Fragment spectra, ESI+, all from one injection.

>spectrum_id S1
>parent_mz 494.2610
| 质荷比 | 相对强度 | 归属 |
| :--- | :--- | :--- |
| 70.065 | 100.0 | C4H8N+ |
| 72.081 | 8.1 | C4H10N+ |
| 84.044 | 4.8 | C4H6NO+ |
| 84.081 | 5.9 | C5H10N+ |
| 86.060 | 7.9 | C4H8NO+ |
| 86.096 | 21.0 | C5H12N+ |
| 116.071 | 10.9 | C5H10NO2+ |
| 120.081 | 14.0 | C8H10N+ |
| 127.087 | 24.5 | C6H11N2O+ |
| 132.066 | 5.8 | C5H10NO3+ |
| 155.082 | 16.0 | C7H11N2O2+ |
| 213.124 | 59.8 |  |
| 225.125 | 6.9 | C14H18NaO+ |
| 229.156 | 4.2 | C14H22NaO+ |
| 270.146 | 14.8 | C15H21NNaO2+ |
| 324.153 | 5.0 | C13H23N3NaO5+ |
| 381.177 | 39.6 |  |
| 494.261 | 16.4 | C21H37N5NaO7+ (precursor) |
C21H37N5NaO7+; most likely C21H37N5O7 as [M+Na]+. No structure assigned. Another ion of the same compound would help confirm this. Confidence 0.81. Retention 4.0 min.

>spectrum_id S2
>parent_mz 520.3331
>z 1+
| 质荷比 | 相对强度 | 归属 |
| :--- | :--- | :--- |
| 70.065 | 34.4 |  |
| 72.081 | 9.8 |  |
| 84.044 | 4.7 |  |
| 84.081 | 10.1 |  |
| 86.060 | 9.1 |  |
| 86.096 | 37.8 |  |
| 87.044 | 8.8 | C4H7O2+ |
| 87.100 | 4.6 |  |
| 89.060 | 100.0 | C4H9O2+ |
| 99.092 | 19.8 |  |
| 110.071 | 4.8 |  |
| 120.081 | 18.4 |  |
| 127.087 | 4.6 |  |
| 132.066 | 8.4 |  |
| 133.086 | 61.4 | C6H13O3+ |
| 177.113 | 11.0 | C8H17O4+ |
| 368.275 | 4.0 |  |
| 410.298 | 16.1 |  |
| 428.308 | 22.5 |  |
Ion formula probably C22H50NO12+. Likely class: Organooxygen compounds. Confidence 0.81. Retention 4.0 min.

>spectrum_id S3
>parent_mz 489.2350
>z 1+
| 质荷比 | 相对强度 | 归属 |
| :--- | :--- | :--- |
| 70.065 | 8.4 | C4H8N+ |
| 72.081 | 87.3 | C4H10N+ (*CCCCN) |
| 84.081 | 100.0 | C5H10N+ |
| 86.096 | 5.7 | C5H12N+ |
| 89.107 | 29.1 | C4H13N2+ (*NCCCCN) |
| 129.102 | 5.3 | C6H13N2O+ |
| 137.023 | 5.2 | C7H5O3+ (*C(=O)c1cccc(O)c1O) |
| 217.202 | 5.8 | C10H25N4O+ |
| 220.097 | 29.4 | C12H14NO3+ |
| 353.218 | 13.9 | C17H29N4O4+ |
| 401.134 | 5.4 | C20H21N2O7+ (*C(=O)C(CCCCNC(=O)c1cccc(O)c1O)NC(=O)c1cccc(O)c1O) |
| 489.233 | 9.7 | C24H33N4O7+ (precursor) |
[M+H]+ of C24H32N4O7, probably Cepaciachelin, NCCCCNC(=O)C(CCCCNC(=O)c1cccc(O)c1O)NC(=O)c1cccc(O)c1O. Likely class: Benzene and substituted derivatives. Confidence 0.73. Retention 4.0 min.
Candidates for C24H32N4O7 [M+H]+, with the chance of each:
- Cepaciachelin, NCCCCNC(=O)C(CCCCNC(=O)c1cccc(O)c1O)NC(=O)c1cccc(O)c1O, p=0.73
- other, p=0.27

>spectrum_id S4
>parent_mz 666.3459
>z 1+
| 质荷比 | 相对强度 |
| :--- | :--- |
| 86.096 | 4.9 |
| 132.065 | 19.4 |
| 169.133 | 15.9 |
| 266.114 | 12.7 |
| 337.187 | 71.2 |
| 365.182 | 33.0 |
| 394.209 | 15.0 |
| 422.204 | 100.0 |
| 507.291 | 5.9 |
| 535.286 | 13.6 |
Low-mass fragments fit 169.133 C9H17N2O+, 132.065 C5H10NO3+. Tentative formulas, best first: C29H52N3O14+, score 0.40. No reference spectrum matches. Retention 4.1 min.

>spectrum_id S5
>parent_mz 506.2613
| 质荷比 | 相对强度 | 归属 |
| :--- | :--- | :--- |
| 70.065 | 16.2 | C4H8N+ |
| 72.081 | 8.0 | C4H10N+ |
| 84.081 | 20.7 | C5H10N+ |
| 86.060 | 19.0 | C4H8NO+ |
| 86.096 | 19.7 | C5H12N+ |
| 88.076 | 13.4 | C4H10NO+ |
| 105.102 | 7.5 | C4H13N2O+ |
| 120.081 | 100.0 | C8H10N+ |
| 132.066 | 48.9 | C5H10NO3+ |
| 143.118 | 64.0 | C7H15N2O+ |
| 171.113 | 25.5 | C8H15N2O2+ |
| 177.102 | 29.8 | C10H13N2O+ |
| 189.087 | 49.3 | C7H13N2O4+ |
| 228.135 | 42.8 | C10H18N3O3+ |
| 245.165 | 17.1 | C15H21N2O+ |
| 273.160 | 8.8 | C16H21N2O2+ |
| 279.134 | 5.8 | C14H19N2O4+ |
| 329.197 | 7.9 | C18H25N4O2+ |
| 330.181 | 5.1 | C18H24N3O3+ |
| 336.156 | 9.2 | C16H22N3O5+ |
| 347.208 | 37.6 |  |
| 375.203 | 8.7 | C19H27N4O4+ |
Ion formula probably C24H36N5O7+. Another ion of the same compound would help confirm this. Confidence 0.79. Retention 4.0 min.

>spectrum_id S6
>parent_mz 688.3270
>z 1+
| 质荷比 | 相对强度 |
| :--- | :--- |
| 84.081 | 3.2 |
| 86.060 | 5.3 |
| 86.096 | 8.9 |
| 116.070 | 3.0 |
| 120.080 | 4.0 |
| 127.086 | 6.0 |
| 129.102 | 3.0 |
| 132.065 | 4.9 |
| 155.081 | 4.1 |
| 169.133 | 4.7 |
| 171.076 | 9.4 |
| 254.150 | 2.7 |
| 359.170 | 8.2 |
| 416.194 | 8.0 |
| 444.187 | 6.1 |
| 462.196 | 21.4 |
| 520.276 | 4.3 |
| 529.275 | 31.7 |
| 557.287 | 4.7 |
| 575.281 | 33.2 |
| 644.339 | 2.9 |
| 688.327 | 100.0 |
Low-mass fragments fit 171.076 C7H11N2O3+, 169.133 C9H17N2O+, 155.081 C7H11N2O2+, 132.065 C5H10NO3+, 127.086 C6H11N2O+, 120.080 C8H10N+, 116.070 C5H10NO2+, 86.096 C5H12N+, 86.060 C4H8NO+, 84.081 C5H10N+. Possible markers: 86.096 (leucine or isoleucine immonium). Formula: undetermined. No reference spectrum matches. Retention 4.1 min.

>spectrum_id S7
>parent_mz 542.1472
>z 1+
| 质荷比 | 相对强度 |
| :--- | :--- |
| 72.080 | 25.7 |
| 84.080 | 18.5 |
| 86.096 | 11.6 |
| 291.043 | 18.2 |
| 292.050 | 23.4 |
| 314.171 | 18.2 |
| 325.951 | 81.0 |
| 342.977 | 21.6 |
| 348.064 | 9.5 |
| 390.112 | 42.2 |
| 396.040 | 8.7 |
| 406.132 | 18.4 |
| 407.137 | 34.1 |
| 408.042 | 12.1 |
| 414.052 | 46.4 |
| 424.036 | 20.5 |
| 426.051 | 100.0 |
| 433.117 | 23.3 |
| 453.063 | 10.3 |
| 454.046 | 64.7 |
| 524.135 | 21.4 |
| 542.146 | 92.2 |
Neutral losses: H2O to 524.135. Low-mass fragments fit 86.096 C5H12N+, 84.080 C5H10N+, 72.080 C4H10N+. Possible markers: 84.080 (lysine or pipecolate immonium). Tentative formulas, best first: C18H28N3O16+, score 0.11. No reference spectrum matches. Retention 4.1 min.

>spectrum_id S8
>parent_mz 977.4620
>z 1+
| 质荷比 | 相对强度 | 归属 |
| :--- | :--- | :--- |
| 171.076 | 4.6 | C7H11N2O3+ |
| 220.096 | 16.1 | C12H14NO3+ |
| 284.161 | 4.1 |  |
| 353.218 | 18.0 |  |
| 401.135 | 13.0 |  |
| 415.220 | 4.8 |  |
| 488.248 | 5.7 |  |
| 489.234 | 100.0 |  |
C48H65N8O14+; most likely C24H32N4O7 as [2M+H]+. No structure assigned. Another ion of the same compound would help confirm this. Confidence 0.84. Retention 4.1 min.

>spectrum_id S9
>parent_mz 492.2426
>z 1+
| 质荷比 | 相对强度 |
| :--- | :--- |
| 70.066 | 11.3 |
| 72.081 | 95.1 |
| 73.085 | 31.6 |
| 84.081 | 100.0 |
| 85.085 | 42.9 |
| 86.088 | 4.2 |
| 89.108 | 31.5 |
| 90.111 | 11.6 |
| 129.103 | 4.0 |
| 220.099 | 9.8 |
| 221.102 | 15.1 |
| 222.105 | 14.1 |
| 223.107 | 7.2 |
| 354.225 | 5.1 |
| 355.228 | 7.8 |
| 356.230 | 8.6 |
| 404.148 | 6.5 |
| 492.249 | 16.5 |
Low-mass fragments fit 89.108 C4H13N2+, 84.081 C5H10N+, 72.081 C4H10N+, 70.066 C4H8N+. Possible markers: 84.081 (lysine or pipecolate immonium). Formula: undetermined. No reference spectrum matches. Retention 4.1 min.

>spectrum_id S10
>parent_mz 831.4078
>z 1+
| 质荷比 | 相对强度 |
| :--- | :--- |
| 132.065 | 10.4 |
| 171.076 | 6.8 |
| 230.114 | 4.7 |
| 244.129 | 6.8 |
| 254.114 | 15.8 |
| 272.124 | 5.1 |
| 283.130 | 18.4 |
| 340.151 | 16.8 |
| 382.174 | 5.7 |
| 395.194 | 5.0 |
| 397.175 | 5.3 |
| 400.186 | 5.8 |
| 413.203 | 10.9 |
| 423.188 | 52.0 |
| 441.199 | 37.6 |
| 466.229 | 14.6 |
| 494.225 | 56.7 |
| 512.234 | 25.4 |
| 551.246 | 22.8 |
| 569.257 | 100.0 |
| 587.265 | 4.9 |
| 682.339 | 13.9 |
Low-mass fragments fit 171.076 C7H11N2O3+, 132.065 C5H10NO3+. Formula: undetermined. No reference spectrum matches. Retention 4.1 min.

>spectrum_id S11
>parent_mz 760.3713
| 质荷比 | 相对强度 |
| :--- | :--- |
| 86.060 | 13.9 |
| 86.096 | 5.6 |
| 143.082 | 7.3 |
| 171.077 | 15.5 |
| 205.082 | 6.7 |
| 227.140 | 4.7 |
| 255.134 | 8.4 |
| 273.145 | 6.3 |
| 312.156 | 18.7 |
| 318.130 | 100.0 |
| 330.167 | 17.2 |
Low-mass fragments fit 171.077 C7H11N2O3+, 143.082 C6H11N2O2+, 86.096 C5H12N+, 86.060 C4H8NO+. Formula: undetermined. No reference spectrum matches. Retention 4.1 min.

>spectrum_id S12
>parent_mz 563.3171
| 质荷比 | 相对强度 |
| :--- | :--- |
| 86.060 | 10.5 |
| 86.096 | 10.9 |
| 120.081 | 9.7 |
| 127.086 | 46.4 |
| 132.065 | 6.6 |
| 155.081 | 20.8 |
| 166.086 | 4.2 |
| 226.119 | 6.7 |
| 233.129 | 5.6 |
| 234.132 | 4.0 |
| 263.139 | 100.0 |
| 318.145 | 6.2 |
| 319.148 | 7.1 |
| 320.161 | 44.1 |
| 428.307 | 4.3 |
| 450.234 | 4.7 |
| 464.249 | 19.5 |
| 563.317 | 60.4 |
Low-mass fragments fit 155.081 C7H11N2O2+, 132.065 C5H10NO3+, 127.086 C6H11N2O+, 120.081 C8H10N+, 86.096 C5H12N+, 86.060 C4H8NO+. Tentative formulas, best first: C25H44N6NaO7+, score 0.09. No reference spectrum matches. Retention 4.1 min.

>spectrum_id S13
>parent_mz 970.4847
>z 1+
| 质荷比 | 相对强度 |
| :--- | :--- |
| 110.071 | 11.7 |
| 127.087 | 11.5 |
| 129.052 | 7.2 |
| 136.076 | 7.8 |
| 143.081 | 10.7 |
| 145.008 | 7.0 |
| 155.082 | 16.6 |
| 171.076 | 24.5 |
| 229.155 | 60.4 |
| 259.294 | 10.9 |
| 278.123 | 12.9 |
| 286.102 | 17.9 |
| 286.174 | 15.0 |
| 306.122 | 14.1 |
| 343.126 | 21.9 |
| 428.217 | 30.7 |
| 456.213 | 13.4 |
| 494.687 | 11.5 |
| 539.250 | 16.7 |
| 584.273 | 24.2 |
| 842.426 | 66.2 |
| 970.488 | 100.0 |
Low-mass fragments fit 171.076 C7H11N2O3+, 155.082 C7H11N2O2+, 143.081 C6H11N2O2+, 136.076 C8H10NO+, 127.087 C6H11N2O+, 110.071 C5H8N3+. Possible markers: 110.071 (histidine immonium). Formula: undetermined. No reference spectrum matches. Retention 4.0 min.

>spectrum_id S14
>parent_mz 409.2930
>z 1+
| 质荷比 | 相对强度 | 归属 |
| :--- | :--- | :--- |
| 70.065 | 9.8 | C4H8N+ |
| 72.081 | 6.5 | C4H10N+ |
| 82.065 | 7.9 | C5H8N+ |
| 86.060 | 5.4 | C4H8NO+ |
| 86.096 | 100.0 | C5H12N+ |
| 98.084 | 7.4 |  |
| 99.092 | 79.0 | C5H11N2+ |
| 128.107 | 5.9 | C7H14NO+ |
| 141.114 | 18.7 | C6H13N4+ |
| 195.150 | 12.0 | C11H19N2O+ |
| 212.177 | 8.9 | C11H22N3O+ |
| 367.272 | 6.2 |  |
| 409.295 | 21.2 | C20H37N6O3+ (precursor) |
The ion is C20H37N6O3+. Likely class: Carboxylic acids and derivatives. Confidence 0.98. Retention 4.1 min.
Candidates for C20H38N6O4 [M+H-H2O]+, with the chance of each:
- leupeptin, CC(=O)NC(CC(C)C)C(=O)NC(CC(C)C)C(=O)NC(C=O)CCCNC(=N)N, p=0.30
- other, p=0.70

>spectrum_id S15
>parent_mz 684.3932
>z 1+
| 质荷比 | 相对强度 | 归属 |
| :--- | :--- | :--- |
| 86.060 | 10.5 | C4H8NO+ |
| 86.096 | 41.3 | C5H12N+ |
| 127.086 | 15.2 | C6H11N2O+ |
| 155.081 | 20.0 | C7H11N2O2+ |
| 171.076 | 17.5 | C7H11N2O3+ |
| 183.149 | 6.2 | C10H19N2O+ |
| 185.165 | 6.1 | C10H21N2O+ |
| 213.087 | 8.1 | C9H13N2O4+ |
| 215.139 | 23.2 | C10H19N2O3+ |
| 229.155 | 54.5 | C11H21N2O3+ |
| 230.114 | 100.0 | C9H16N3O4+ |
| 243.134 | 62.3 | C11H19N2O4+ |
| 268.130 | 16.3 |  |
| 286.177 | 9.8 |  |
| 353.217 | 6.7 |  |
| 356.218 | 30.4 | C17H30N3O5+ |
| 387.202 | 16.1 |  |
| 399.224 | 63.7 | C18H31N4O6+ |
| 422.204 | 18.0 |  |
| 455.287 | 10.2 |  |
| 530.259 | 8.7 |  |
| 541.276 | 9.4 | C26H41N2O10+ |
C31H54N7O10+; most likely C31H53N7O10 as [M+H]+. No structure assigned. Likely class: Carboxylic acids and derivatives. This scan alone may not settle the call. Confidence 0.89. Retention 4.0 min.

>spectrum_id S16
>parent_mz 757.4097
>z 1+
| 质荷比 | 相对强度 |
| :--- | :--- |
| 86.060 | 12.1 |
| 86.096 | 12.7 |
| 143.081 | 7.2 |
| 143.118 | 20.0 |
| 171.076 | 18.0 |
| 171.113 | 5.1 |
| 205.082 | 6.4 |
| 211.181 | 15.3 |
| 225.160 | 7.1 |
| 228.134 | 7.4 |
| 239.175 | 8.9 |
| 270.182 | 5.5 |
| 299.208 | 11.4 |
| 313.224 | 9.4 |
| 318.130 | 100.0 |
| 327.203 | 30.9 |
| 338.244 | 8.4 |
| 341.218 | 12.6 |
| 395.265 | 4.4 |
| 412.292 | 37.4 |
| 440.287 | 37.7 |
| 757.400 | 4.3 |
Low-mass fragments fit 171.113 C8H15N2O2+, 171.076 C7H11N2O3+, 143.118 C7H15N2O+, 143.081 C6H11N2O2+, 86.096 C5H12N+, 86.060 C4H8NO+. Tentative formulas, best first: C32H61N4O16+, score 0.12. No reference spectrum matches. Retention 4.0 min.

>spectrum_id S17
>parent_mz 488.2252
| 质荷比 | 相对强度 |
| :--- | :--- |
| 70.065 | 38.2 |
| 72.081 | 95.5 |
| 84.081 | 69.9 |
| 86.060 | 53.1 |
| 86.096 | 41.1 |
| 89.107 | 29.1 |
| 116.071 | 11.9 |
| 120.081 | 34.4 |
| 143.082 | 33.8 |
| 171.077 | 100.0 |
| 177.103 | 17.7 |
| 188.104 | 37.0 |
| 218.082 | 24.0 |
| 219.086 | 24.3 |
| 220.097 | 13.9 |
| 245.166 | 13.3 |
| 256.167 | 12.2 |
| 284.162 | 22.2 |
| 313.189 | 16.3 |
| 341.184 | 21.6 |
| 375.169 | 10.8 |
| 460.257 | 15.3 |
Ion formula probably C24H31N4O7+. What was isolated is the M+1 isotope of that ion. Confidence 0.52. Retention 4.1 min.

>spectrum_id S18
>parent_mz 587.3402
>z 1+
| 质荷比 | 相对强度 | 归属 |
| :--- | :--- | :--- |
| 84.044 | 4.4 | C4H6NO+ |
| 86.096 | 100.0 | C5H12N+ |
| 129.102 | 15.6 | C6H13N2O+ |
| 132.065 | 4.2 | C5H10NO3+ |
| 157.097 | 6.6 | C7H13N2O2+ |
| 171.113 | 4.4 | C8H15N2O2+ |
| 189.123 | 4.2 | C8H17N2O3+ |
| 201.123 | 14.2 | C9H17N2O3+ |
| 214.119 | 17.1 | C9H16N3O3+ |
| 215.103 | 12.8 | C9H15N2O4+ |
| 215.139 | 14.7 | C10H19N2O3+ |
| 229.118 | 16.6 | C10H17N2O4+ |
| 232.130 | 6.0 | C9H18N3O4+ |
| 242.150 | 13.0 | C11H20N3O3+ |
| 243.134 | 23.3 | C11H19N2O4+ |
| 270.181 | 5.5 | C13H24N3O3+ |
| 286.140 | 14.5 | C12H20N3O5+ |
| 345.214 | 4.9 | C15H29N4O5+ |
| 385.209 | 14.0 | C17H29N4O6+ |
| 399.225 | 7.9 | C18H31N4O6+ |
| 470.298 | 4.8 | C22H40N5O6+ |
| 498.293 | 6.3 | C23H40N5O7+ (loss of C3H7NO2) |
Ion formula probably C26H47N6O9+. Confidence 0.60. Retention 4.1 min.

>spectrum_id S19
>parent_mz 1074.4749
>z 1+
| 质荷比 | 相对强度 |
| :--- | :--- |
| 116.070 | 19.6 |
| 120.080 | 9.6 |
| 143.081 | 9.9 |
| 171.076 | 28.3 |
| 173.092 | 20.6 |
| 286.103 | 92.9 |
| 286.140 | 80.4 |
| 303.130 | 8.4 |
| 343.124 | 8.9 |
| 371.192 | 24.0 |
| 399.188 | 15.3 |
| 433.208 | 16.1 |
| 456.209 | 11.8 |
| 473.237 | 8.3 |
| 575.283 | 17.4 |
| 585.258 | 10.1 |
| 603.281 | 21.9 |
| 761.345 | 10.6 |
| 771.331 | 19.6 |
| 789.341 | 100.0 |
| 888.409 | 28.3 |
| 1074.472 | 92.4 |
Low-mass fragments fit 173.092 C7H13N2O3+, 171.076 C7H11N2O3+, 143.081 C6H11N2O2+, 120.080 C8H10N+, 116.070 C5H10NO2+. Formula: undetermined. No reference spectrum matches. Retention 3.9 min.

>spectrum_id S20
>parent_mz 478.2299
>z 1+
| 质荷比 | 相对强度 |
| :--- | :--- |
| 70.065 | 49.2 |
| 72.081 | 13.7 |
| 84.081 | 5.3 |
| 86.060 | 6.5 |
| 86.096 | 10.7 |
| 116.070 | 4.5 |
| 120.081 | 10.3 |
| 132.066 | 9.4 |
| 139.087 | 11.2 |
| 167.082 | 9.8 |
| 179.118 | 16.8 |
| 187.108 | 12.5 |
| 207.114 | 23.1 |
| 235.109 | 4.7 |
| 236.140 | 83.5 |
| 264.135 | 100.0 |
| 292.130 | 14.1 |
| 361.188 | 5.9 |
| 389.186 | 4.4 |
Low-mass fragments fit 167.082 C8H11N2O2+, 139.087 C7H11N2O+, 132.066 C5H10NO3+, 120.081 C8H10N+, 86.096 C5H12N+, 86.060 C4H8NO+, 84.081 C5H10N+, 72.081 C4H10N+, 70.065 C4H8N+. Possible markers: 70.065 (proline immonium). Formula: undetermined. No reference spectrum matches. Retention 4.0 min.

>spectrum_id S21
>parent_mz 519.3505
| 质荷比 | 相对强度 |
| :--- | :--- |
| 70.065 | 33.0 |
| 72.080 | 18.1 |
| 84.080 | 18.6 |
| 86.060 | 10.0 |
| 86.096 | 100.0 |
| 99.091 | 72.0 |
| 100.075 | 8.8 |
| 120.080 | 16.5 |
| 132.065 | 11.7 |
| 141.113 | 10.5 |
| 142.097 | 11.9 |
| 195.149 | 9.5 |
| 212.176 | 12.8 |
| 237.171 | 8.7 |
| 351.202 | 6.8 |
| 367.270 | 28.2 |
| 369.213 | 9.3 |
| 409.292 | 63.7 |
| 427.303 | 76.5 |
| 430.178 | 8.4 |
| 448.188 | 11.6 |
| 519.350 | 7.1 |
Low-mass fragments fit 142.097 C6H12N3O+, 141.113 C6H13N4+, 132.065 C5H10NO3+, 120.080 C8H10N+, 99.091 C5H11N2+, 86.096 C5H12N+, 86.060 C4H8NO+, 84.080 C5H10N+, 72.080 C4H10N+, 70.065 C4H8N+. Possible markers: 120.080 (phenylalanine immonium), 86.096 (leucine or isoleucine immonium), 84.080 (lysine or pipecolate immonium). Tentative formulas, best first: C23H47N6O7+, score 0.13. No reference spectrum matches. Retention 4.0 min.

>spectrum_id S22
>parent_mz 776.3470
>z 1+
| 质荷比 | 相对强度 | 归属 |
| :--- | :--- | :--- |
| 86.060 | 9.1 | C4H8NO+ |
| 86.096 | 9.7 | C5H12N+ |
| 116.070 | 11.3 | C5H10NO2+ |
| 120.081 | 7.0 | C8H10N+ |
| 127.086 | 9.6 | C6H11N2O+ |
| 132.065 | 7.4 | C5H10NO3+ |
| 136.076 | 29.5 | C8H10NO+ |
| 155.081 | 8.5 | C7H11N2O2+ |
| 171.077 | 10.7 | C7H11N2O3+ |
| 173.092 | 8.6 | C7H13N2O3+ |
| 197.128 | 20.6 | C10H17N2O2+ |
| 203.103 | 100.0 | C8H15N2O4+ |
| 225.124 | 17.0 | C11H17N2O3+ |
| 270.109 | 6.2 |  |
| 286.141 | 17.7 |  |
| 287.144 | 9.5 |  |
| 340.151 | 59.4 |  |
| 366.165 | 9.2 | C17H24N3O6+ |
| 383.193 | 25.8 | C17H27N4O6+ |
| 411.189 | 70.6 |  |
| 546.256 | 10.1 |  |
| 574.255 | 6.4 | C32H36N3O7+ |
C35H50N7O13+; most likely C35H49N7O13 as [M+H]+. No structure assigned. Likely class: Polypeptides. Confidence 0.89. Retention 4.0 min.
Candidates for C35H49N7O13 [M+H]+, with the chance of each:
- CC(C)CC(NC(=O)C1CCC(=O)N1)C(=O)NC(CC(=O)O)C(=O)NC(C)C(=O)NC(Cc1ccc(O)cc1)C(=O)N1CCCC1C(=O)NC(CO)C(=O)O (in silico), p=0.10
- other, p=0.90

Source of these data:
Species: Burkholderia
Acquired on: Orbitrap ID-X
Extract: methanol pellet extraction
Method: Orbitrap ID-X LC-MS/MS
Medium: 2S4G
Title: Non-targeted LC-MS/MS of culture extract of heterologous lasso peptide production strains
